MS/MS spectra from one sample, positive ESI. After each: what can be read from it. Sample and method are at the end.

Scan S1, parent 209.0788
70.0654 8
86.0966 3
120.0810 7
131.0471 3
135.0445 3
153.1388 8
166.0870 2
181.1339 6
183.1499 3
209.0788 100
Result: Fragments with one fitting formula: 70.0654 C4H8N+. Possible markers: 70.0654 (proline immonium). Retention time: 143 s.

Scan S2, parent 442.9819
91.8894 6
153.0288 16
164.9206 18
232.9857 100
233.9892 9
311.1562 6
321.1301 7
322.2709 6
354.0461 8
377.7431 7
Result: Reads as inorganic or metal-containing ion. Retention time: 137 s.

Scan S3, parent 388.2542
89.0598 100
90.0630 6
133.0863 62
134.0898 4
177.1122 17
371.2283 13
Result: Tentatively Octaethylene glycol, OCCOCCOCCOCCOCCOCCOCCOCCO (C16H34O9, [M+NH4]+). Likely class: Organooxygen compounds. Retention time: 142 s.
Candidates for C16H34O9 [M+NH4]+, with the chance of each: Octaethylene glycol, OCCOCCOCCOCCOCCOCCOCCOCCO: 68%; not listed: 32%
Peak assignments: 371.2283 C16H35O9+ (loss of NH3); 177.1122 C8H17O4+; 133.0863 C6H13O3+; 89.0598 C4H9O2+

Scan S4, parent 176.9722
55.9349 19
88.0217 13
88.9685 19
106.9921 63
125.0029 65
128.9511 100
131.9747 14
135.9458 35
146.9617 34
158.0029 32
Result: Reads as inorganic or metal-containing ion. Retention time: 128 s.

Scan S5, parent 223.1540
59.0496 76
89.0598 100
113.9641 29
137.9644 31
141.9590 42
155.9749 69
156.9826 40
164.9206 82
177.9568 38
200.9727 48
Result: Ion C10H23O5+, likely [M+H]+ of C10H22O5; structure open. Some main peaks are unassigned, so the spectrum may be mixed. Retention time: 118 s.

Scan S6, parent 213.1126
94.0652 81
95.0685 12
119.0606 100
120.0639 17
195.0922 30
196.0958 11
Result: Tentative composition C11H17O4+. A better scan would help confirm this. Retention time: 147 s.

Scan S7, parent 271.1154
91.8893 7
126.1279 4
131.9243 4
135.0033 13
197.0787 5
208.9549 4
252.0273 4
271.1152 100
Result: Tentative composition C11H20NaO6+. A better scan would help confirm this. Retention time: 145 s.

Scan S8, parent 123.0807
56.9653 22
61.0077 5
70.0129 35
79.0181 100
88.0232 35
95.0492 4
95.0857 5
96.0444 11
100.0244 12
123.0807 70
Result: Ion C8H11O+, likely [M+H]+ of C8H10O; structure open. Retention time: 125 s.

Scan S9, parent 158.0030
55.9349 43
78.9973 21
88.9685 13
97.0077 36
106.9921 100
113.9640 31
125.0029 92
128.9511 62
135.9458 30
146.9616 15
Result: Probably not a sample metabolite as such: iron adduct ion, FeC5H10O2+. A better scan would help confirm this. Retention time: 127 s.

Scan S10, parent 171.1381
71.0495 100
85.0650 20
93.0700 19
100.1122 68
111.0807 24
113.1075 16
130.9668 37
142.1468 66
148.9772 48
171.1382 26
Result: Ion C10H19O2+, likely [M+H]+ of C10H18O2; structure open. Retention time: 137 s.

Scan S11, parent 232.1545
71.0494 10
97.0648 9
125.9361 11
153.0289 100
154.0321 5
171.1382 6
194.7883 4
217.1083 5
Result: Tentative composition C11H22NO4+. A better scan would help confirm this. Some main peaks are unassigned, so the spectrum may be mixed. Retention time: 142 s.

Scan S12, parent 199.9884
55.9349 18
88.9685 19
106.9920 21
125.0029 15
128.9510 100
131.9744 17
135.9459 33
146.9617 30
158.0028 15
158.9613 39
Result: Reads as inorganic or metal-containing ion. Retention time: 143 s.

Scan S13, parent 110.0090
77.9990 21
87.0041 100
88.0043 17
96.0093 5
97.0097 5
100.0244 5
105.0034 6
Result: Probably not a sample metabolite as such: magnesium adduct ion, MgC3H4NO2+. Retention time: 148 s.

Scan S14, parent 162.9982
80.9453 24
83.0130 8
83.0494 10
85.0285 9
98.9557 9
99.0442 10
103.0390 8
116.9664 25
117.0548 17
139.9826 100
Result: Reads as inorganic or metal-containing ion. A better scan would help confirm this. Retention time: 122 s.

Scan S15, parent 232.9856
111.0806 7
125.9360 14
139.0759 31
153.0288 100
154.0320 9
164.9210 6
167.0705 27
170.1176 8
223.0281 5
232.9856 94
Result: Mass differences fit SO3 to 153.0288. Retention time: 135 s.

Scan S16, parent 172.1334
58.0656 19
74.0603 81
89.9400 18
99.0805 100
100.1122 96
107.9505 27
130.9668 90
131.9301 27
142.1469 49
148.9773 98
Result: Ion C9H18NO2+, likely [M+H]+ of C9H17NO2; structure open. Some main peaks are unassigned, so the spectrum may be mixed. Retention time: 127 s.

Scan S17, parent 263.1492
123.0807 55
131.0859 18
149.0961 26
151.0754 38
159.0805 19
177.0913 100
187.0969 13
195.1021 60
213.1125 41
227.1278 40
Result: Ion C12H23O6+, likely [M+H]+ of C12H22O6; structure open. Retention time: 147 s.
Peak assignments: 227.1278 C12H19O4+ (loss of 2 H2O); 213.1125 C11H17O4+ (loss of CH6O2); 195.1021 C11H15O3+ (loss of CH8O3); 187.0969 C9H15O4+ (loss of C3H8O2); 177.0913 C11H13O2+ (loss of CH10O4); 159.0805 C11H11O+; 151.0754 C9H11O2+; 149.0961 C10H13O+; 131.0859 C10H11+; 123.0807 C8H11O+

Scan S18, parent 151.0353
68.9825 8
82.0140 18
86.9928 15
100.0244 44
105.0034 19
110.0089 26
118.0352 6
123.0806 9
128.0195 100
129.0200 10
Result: Probably not a sample metabolite as such: magnesium adduct ion, MgC5H7N2O2+. Retention time: 147 s.

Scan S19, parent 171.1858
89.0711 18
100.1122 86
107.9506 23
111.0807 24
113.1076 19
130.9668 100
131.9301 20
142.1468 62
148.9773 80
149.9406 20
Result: Composition C10H23N2+; not identified further. A better scan would help confirm this. Some main peaks are unassigned, so the spectrum may be mixed. Retention time: 120 s.

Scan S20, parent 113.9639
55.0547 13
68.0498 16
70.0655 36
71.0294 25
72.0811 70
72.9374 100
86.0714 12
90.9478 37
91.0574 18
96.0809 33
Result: Probably not a sample metabolite as such: iron adduct ion, FeC2H4NO+. A better scan would help confirm this. Retention time: 132 s.

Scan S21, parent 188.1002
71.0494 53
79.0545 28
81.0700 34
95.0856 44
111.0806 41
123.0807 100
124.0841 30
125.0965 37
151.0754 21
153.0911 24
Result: Tentative composition C9H15O4+. The selected precursor is its M+1 isotope peak. Retention time: 145 s.

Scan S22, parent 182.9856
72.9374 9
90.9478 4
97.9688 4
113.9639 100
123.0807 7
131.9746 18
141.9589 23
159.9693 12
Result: Reads as inorganic or metal-containing ion. Retention time: 144 s.

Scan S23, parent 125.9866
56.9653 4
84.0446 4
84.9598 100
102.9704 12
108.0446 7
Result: Probably not a sample metabolite as such: calcium adduct ion, CaC3H4NO2+. Retention time: 133 s.

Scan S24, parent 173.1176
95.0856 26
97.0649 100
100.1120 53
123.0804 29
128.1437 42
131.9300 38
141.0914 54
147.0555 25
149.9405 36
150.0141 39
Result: Ion C9H17O3+, likely [M+H]+ of C9H16O3; structure open. Some main peaks are unassigned, so the spectrum may be mixed. Retention time: 130 s.

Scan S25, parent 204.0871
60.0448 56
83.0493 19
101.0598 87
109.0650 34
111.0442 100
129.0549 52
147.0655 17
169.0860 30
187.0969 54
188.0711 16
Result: Ranked ion formulas (unconfirmed): C8H14NO5+ (score 0.60, explains 70%). Under C8H14NO5+: fragments: 147.0655 C6H11O4+, 129.0549 C6H9O3+, 111.0442 C6H7O2+, 109.0650 C7H9O+, 101.0598 C5H9O2+, 83.0493 C5H7O+, 60.0448 C2H6NO+. Mass differences fit C2H5NO2 to 129.0549. Retention time: 139 s.

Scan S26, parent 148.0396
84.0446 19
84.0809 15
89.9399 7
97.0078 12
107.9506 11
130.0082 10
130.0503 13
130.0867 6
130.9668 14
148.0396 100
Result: Tentative composition C8H6NO2+. The call may need more than this one scan. Retention time: 128 s.

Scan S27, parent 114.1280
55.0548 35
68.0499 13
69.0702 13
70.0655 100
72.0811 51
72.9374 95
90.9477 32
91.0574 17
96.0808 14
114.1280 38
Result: Ion C7H16N+, likely [M+H]+ of C7H15N; structure open. Retention time: 124 s.
Peak assignments: 114.1280 precursor; 72.0811 C4H10N+ (loss of C3H6); 70.0655 C4H8N+ (loss of C3H8); 69.0702 C5H9+ (loss of C2H7N); 55.0548 C4H7+ (loss of C3H9N)

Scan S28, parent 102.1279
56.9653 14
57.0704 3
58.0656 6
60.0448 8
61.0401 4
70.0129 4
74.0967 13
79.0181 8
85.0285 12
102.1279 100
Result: Ion C6H16N+, likely [M+H]+ of C6H15N; structure open. Retention time: 128 s.

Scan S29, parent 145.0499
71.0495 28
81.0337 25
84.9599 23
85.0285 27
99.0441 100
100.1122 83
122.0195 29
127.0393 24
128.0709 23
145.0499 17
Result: Composition C6H9O4+; not identified further. Retention time: 132 s.

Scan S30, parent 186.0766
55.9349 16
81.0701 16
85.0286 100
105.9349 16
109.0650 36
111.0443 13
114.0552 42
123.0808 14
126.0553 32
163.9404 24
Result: Reads as inorganic or metal-containing ion. A better scan would help confirm this. Retention time: 137 s.

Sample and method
Sample origin: Homo sapiens
MS platform: Q Exactive
Study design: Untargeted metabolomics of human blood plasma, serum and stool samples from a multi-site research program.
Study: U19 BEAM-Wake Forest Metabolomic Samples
Keywords: Serum, Plasma, Fecal
